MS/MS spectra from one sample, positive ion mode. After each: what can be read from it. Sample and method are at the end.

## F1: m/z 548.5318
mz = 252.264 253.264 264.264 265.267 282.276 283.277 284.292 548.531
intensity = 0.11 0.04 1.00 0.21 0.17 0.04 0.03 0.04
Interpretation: Tentatively the lipid Cer 36:1;O2 (C36H71NO3, [M+H-H2O]+). Retention time: 728 s.
Peak assignments: 282.276 C18H36NO+ | 264.264 C18H34N+

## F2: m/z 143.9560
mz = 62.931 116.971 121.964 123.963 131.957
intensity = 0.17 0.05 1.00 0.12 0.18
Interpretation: Reads as inorganic or metal-containing ion. Retention time: 716 s.

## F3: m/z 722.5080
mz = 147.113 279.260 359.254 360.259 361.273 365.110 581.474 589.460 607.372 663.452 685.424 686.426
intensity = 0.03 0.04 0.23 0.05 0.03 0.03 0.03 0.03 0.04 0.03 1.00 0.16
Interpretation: Ion formula C41H73NO7P+; adduct and structure open. A better scan would help confirm this. Some main peaks are unassigned, so the spectrum may be mixed. Retention time: 713 s.

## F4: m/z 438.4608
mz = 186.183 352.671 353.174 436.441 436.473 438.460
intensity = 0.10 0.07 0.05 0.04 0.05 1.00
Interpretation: Ion formula probably C29H60NO+. A better scan would help confirm this. Retention time: 708 s.

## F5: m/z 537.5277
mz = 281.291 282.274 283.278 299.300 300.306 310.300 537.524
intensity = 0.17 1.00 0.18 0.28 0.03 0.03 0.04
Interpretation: Ion formula probably C34H69N2O2+. A better scan would help confirm this. Some main peaks are unassigned, so the spectrum may be mixed. Retention time: 718 s.

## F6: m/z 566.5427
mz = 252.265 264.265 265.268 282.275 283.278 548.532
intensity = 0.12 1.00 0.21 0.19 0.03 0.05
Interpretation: Tentatively the lipid Cer 36:1;O2 (C36H71NO3, [M+H]+). Retention time: 727 s.
Peak assignments: 548.532 C36H70NO2+ | 282.275 C18H36NO+ | 264.265 C18H34N+ | 252.265 C17H34N+

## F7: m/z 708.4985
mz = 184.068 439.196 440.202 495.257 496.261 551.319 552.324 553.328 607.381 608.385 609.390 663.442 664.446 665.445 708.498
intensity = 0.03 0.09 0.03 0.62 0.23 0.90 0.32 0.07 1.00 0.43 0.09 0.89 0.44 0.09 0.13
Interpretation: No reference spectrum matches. Formula candidates: C40H70NO9+ 0.20. Precursor loses C2H7N to 663.442. Retention time: 709 s.

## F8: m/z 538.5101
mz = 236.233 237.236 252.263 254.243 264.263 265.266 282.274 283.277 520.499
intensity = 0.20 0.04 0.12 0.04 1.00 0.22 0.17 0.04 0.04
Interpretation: Ion formula probably C34H68NO3+. A better scan would help confirm this. Some main peaks are unassigned, so the spectrum may be mixed. Retention time: 684 s.

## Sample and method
Source given for the study: food metagenome
Acquired on: maXis
This injection: method: C18 reverse phase UHPLC, ESI positive, Bruker maXis impact HD; material: Beef_shortribs_cooked_NS_as_to_fat_eaten; extract: ethanol-water (19:1); setting: solid material, frozen
Project: GFOP - Food - Beverage - Data set 1
MassIVE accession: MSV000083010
